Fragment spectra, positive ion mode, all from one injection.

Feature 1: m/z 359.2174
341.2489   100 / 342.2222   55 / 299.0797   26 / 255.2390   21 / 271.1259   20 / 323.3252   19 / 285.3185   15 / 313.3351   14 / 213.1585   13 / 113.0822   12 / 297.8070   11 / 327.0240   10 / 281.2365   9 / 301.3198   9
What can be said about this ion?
Small ions: 113.0822 C4H9N4+. No formula scored well. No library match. It comes off at 38 s.

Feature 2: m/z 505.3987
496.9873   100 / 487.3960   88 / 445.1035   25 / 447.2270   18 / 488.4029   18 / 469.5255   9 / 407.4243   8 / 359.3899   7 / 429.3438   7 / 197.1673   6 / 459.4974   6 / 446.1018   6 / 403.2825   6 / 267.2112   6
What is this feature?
Tentative composition C30H53N2O4+. Much of the strong signal is not assigned to this ion. It comes off at 873 s.

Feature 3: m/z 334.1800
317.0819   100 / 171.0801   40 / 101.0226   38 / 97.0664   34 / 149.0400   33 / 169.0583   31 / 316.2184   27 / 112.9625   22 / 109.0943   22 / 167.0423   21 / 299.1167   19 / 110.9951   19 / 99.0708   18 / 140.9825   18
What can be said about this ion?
No formula scored well. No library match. It comes off at 760 s.

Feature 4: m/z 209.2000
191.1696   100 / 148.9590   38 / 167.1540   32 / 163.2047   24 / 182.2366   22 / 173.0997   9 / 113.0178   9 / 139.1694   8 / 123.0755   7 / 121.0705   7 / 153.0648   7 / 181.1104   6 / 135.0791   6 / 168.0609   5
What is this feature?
Precursor loses C3H6 to 167.1540. Small ions: 167.1540 C10H19N2+. No formula scored well. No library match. It comes off at 632 s.

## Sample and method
Instrument: LTQ Velos ETD
This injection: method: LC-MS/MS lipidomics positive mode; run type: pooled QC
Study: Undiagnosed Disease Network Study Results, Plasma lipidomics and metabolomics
